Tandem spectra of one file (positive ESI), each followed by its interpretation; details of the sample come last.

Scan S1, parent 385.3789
324.326 | 100 (C21H42NO+ loss of C2H7NO); 325.329 | 21; 296.331 | 10 (C20H42N+ loss of C3H7NO2); 91.055 | 5 (C7H7+); 297.337 | 5; 326.331 | 4
Likely formula C23H48N2O2 ([M+H]+, ion C23H49N2O2+). RT = 11.3 min.
Ranked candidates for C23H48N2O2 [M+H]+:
N,N-dimethyl-3-(octadecanoylamino)propan-1-amine oxide, CCCCCCCCCCCCCCCCCC(=O)NCCC[N+](C)(C)[O-], p=0.30
other, p=0.70

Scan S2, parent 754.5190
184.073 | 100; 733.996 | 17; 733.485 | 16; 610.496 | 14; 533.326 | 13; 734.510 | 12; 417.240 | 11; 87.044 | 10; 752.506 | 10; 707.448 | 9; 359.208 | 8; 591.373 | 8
Precursor loses HF to 734.510. Low-mass fragments fit 87.044 C4H7O2+. No confident formula. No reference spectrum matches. RT = 10.3 min

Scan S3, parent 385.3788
324.326 | 100 (C21H42NO+ loss of C2H7NO); 296.330 | 17 (C20H42N+ loss of C3H7NO2); 325.331 | 14; 91.055 | 9 (C7H7+); 135.002 | 7; 326.332 | 3; 341.197 | 3; 383.314 | 3
Likely formula C23H48N2O2 ([M+H]+, ion C23H49N2O2+). RT = 13.0 min.
Ranked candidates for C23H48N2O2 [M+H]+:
N,N-dimethyl-3-(octadecanoylamino)propan-1-amine oxide, CCCCCCCCCCCCCCCCCC(=O)NCCC[N+](C)(C)[O-], p=0.30
other, p=0.70

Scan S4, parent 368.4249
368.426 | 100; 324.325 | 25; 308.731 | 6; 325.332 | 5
Tentative composition C25H54N+. RT = 9.0 min

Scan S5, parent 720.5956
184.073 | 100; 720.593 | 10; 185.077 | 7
Probably PC O-32:0, C40H82NO7P, as [M+H]+. RT = 9.6 min

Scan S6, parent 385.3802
324.327 | 100 (C21H42NO+ loss of C2H7NO); 325.328 | 31; 296.329 | 20 (C20H42N+ loss of C3H7NO2); 91.055 | 8 (C7H7+); 134.999 | 6
Likely formula C23H48N2O2 ([M+H]+, ion C23H49N2O2+). RT = 12.5 min.
Ranked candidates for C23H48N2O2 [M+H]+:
N,N-dimethyl-3-(octadecanoylamino)propan-1-amine oxide, CCCCCCCCCCCCCCCCCC(=O)NCCC[N+](C)(C)[O-], p=0.30
other, p=0.70

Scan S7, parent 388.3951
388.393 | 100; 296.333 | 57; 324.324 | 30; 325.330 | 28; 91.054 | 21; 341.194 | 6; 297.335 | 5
Ion formula C27H50N+; adduct and structure open. RT = 12.7 min

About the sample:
Source given for the study: food metagenome
Acquired on: maXis
Material: Mackerel_raw
Extract: ethanol-water (19:1)
Method: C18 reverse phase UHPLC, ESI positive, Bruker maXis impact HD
Setting: solid material, frozen
Project: GFOP - Food - Beverage - Data set 1
Tags: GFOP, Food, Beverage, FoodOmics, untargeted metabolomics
